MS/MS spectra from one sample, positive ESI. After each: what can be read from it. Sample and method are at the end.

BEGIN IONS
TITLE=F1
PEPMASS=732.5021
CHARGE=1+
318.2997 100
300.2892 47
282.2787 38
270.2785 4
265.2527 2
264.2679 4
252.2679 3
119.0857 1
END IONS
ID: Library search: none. Formula: undetermined. RT = 4.7 min

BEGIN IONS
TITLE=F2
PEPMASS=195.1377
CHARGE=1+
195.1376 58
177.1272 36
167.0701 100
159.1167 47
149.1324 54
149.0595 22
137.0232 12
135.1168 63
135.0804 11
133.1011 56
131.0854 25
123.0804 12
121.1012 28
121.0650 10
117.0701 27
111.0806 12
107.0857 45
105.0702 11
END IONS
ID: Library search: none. Formula: undetermined. By mass alone: 149.1324 C11H17+, 135.1168 C10H15+, 135.0804 C9H11O+, 133.1011 C10H13+, 123.0804 C8H11O+, 121.1012 C9H13+, 121.0650 C8H9O+, 111.0806 C7H11O+, 107.0857 C8H11+, 105.0702 C8H9+. RT = 4.8 min

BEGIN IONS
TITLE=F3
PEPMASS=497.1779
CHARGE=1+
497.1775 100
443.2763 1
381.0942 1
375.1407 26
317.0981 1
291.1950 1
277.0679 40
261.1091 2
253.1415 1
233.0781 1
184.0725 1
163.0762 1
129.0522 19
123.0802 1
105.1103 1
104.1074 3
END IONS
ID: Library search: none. Formula: undetermined. By mass alone: 104.1074 C5H14NO+. RT = 4.7 min

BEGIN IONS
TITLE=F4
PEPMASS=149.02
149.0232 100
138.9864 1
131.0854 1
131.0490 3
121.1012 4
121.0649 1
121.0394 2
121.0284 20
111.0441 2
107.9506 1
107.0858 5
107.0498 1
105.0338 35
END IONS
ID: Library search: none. Formula: undetermined. RT = 4.7 min

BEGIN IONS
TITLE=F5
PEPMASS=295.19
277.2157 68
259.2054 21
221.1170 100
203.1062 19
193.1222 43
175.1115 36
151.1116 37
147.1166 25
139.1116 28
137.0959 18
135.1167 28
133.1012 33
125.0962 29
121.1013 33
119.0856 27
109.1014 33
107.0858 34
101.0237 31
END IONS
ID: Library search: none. Formula: undetermined. By mass alone: 151.1116 C10H15O+, 147.1166 C11H15+, 139.1116 C9H15O+, 137.0959 C9H13O+, 135.1167 C10H15+, 133.1012 C10H13+, 125.0962 C8H13O+, 121.1013 C9H13+, 119.0856 C9H11+, 109.1014 C8H13+, 107.0858 C8H11+, 101.0237 C4H5O3+. RT = 4.6 min

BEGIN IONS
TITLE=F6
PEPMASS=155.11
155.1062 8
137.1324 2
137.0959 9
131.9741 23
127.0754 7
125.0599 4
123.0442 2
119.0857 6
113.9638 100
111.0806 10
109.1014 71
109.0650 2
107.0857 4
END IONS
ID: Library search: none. Formula: undetermined. RT = 4.8 min

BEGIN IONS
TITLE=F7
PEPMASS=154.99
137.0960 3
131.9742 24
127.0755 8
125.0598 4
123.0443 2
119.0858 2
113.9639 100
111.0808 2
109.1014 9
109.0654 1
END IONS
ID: Reads as inorganic or metal-containing ion. Estimated probability 0.80. RT = 4.7 min

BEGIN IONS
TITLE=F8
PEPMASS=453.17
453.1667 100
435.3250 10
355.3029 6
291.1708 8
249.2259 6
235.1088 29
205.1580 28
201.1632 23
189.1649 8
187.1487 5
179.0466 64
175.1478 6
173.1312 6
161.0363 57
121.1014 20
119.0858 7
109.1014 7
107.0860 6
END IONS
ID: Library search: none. Formula: undetermined. By mass alone: 121.1014 C9H13+, 119.0858 C9H11+, 109.1014 C8H13+, 107.0860 C8H11+. RT = 4.7 min

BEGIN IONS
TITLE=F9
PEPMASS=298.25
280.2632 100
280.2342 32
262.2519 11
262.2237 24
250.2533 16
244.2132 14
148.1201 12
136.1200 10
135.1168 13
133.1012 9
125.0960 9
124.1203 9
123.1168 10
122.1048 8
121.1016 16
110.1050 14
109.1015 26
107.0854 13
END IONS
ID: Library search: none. Formula: undetermined. By mass alone: 135.1168 C10H15+, 133.1012 C10H13+, 125.0960 C8H13O+, 123.1168 C9H15+, 121.1016 C9H13+, 109.1015 C8H13+, 107.0854 C8H11+. RT = 4.7 min

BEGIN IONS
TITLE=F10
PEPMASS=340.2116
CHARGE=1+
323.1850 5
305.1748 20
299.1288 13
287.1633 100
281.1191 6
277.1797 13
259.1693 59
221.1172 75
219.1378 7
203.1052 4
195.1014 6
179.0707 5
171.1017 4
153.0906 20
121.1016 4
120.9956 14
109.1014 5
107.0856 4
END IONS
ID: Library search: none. Formula: undetermined. By mass alone: 109.1014 C8H13+. RT = 4.7 min

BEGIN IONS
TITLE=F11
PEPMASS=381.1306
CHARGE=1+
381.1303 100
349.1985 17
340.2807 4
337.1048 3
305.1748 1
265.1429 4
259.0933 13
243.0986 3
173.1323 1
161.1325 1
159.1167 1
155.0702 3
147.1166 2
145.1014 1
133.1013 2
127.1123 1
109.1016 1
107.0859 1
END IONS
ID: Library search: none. Formula: undetermined. By mass alone: 173.1323 C13H17+, 161.1325 C12H17+, 159.1167 C12H15+, 155.0702 C8H11O3+, 147.1166 C11H15+, 145.1014 C11H13+, 133.1013 C10H13+, 127.1123 C8H15O+, 109.1016 C8H13+, 107.0859 C8H11+. RT = 4.7 min

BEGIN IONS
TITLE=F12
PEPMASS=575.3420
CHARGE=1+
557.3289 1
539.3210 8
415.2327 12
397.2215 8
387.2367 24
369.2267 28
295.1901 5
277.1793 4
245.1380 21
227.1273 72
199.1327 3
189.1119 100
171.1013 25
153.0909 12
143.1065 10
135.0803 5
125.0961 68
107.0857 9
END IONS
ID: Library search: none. Formula: undetermined. By mass alone: 143.1065 C8H15O2+, 135.0803 C9H11O+, 125.0961 C8H13O+, 107.0857 C8H11+. RT = 4.7 min

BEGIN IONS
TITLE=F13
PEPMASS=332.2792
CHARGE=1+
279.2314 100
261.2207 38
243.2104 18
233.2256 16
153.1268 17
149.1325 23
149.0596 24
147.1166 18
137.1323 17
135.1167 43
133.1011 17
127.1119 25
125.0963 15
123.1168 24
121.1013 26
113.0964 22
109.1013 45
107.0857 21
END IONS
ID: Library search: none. Formula: undetermined. By mass alone: 127.1119 C8H15O+, 125.0963 C8H13O+, 123.1168 C9H15+, 121.1013 C9H13+, 113.0964 C7H13O+, 109.1013 C8H13+, 107.0857 C8H11+. RT = 4.7 min

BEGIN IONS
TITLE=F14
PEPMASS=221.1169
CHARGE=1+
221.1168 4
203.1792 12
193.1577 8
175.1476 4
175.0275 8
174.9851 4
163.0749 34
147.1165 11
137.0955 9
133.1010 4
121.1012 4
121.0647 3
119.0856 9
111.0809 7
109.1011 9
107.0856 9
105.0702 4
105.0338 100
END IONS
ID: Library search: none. Formula: undetermined. By mass alone: 147.1165 C11H15+, 119.0856 C9H11+, 111.0809 C7H11O+, 109.1011 C8H13+, 107.0856 C8H11+. RT = 4.7 min

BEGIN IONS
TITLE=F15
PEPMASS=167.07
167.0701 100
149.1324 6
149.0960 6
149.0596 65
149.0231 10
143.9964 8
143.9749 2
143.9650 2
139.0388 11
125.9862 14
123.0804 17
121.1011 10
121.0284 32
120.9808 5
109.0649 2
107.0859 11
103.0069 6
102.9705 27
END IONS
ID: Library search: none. Formula: undetermined. By mass alone: 139.0388 C7H7O3+, 123.0804 C8H11O+, 107.0859 C8H11+. RT = 4.6 min

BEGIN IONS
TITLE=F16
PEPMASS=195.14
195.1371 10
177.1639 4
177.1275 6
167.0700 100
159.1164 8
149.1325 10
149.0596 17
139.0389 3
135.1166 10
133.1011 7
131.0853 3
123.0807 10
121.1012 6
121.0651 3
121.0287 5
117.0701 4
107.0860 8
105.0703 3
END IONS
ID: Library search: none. Formula: undetermined. By mass alone: 123.0807 C8H11O+, 107.0860 C8H11+. RT = 4.7 min

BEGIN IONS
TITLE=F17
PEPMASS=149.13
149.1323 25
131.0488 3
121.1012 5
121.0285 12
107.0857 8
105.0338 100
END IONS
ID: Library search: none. Formula: undetermined. RT = 4.8 min

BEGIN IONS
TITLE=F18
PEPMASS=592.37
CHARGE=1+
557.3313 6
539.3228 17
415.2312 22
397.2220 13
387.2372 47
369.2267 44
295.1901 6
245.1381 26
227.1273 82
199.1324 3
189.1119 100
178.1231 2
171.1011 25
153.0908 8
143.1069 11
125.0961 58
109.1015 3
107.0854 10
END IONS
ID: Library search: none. Formula: undetermined. By mass alone: 143.1069 C8H15O2+, 125.0961 C8H13O+, 107.0854 C8H11+. RT = 4.7 min

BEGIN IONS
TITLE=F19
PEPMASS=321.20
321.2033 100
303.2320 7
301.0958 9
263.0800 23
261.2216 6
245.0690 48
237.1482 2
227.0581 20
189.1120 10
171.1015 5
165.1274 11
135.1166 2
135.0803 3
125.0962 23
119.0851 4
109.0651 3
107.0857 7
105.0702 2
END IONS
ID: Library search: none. Formula: undetermined. By mass alone: 171.1015 C9H15O3+, 165.1274 C11H17O+, 135.1166 C10H15+, 135.0803 C9H11O+, 125.0962 C8H13O+, 119.0851 C9H11+, 109.0651 C7H9O+, 107.0857 C8H11+, 105.0702 C8H9+. RT = 4.8 min

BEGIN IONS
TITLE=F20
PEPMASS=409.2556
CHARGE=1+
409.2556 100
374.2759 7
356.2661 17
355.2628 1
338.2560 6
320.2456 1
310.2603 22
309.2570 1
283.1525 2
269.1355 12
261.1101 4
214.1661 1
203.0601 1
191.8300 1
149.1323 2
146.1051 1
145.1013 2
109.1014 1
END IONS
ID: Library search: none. Formula: undetermined. By mass alone: 149.1323 C11H17+, 145.1013 C11H13+. RT = 4.6 min

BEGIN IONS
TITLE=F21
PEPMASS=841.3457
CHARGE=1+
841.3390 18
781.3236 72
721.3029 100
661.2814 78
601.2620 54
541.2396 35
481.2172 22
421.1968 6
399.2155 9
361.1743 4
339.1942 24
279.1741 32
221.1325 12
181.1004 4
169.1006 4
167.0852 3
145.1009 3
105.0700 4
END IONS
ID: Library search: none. Formula: undetermined. RT = 4.7 min

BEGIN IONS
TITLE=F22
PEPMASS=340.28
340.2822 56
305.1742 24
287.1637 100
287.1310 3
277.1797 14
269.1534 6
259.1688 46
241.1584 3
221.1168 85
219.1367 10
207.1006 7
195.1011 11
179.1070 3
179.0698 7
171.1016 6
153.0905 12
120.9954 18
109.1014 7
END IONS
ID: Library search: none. Formula: undetermined. By mass alone: 109.1014 C8H13+. RT = 4.7 min

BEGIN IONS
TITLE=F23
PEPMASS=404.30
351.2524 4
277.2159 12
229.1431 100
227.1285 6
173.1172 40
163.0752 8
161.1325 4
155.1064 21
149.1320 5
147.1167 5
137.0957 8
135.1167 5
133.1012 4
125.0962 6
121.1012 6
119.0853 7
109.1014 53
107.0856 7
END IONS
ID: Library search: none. Formula: undetermined. By mass alone: 173.1172 C9H17O3+, 155.1064 C9H15O2+, 149.1320 C11H17+, 147.1167 C11H15+, 125.0962 C8H13O+, 121.1012 C9H13+, 119.0853 C9H11+, 109.1014 C8H13+, 107.0856 C8H11+. RT = 4.6 min

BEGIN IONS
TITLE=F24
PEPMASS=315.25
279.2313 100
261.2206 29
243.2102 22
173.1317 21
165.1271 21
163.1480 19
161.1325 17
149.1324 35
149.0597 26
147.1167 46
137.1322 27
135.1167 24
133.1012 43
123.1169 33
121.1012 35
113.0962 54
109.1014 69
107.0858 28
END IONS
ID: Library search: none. Formula: undetermined. By mass alone: 113.0962 C7H13O+, 109.1014 C8H13+, 107.0858 C8H11+. RT = 4.7 min

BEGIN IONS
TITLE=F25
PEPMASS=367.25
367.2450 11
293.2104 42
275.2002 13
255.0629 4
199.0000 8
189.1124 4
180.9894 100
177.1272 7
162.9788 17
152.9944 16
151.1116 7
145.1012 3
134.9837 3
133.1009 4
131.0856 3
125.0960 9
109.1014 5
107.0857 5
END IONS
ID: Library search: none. Formula: undetermined. By mass alone: 151.1116 C10H15O+, 125.0960 C8H13O+. RT = 4.8 min

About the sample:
Listed for the study as a whole: Homo sapiens, Felis catus
Instrument: qExactive
Run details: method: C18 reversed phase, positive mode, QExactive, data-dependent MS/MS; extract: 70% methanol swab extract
Dataset: Fermentation Festival Samples GNPS
Keywords: Fermentation
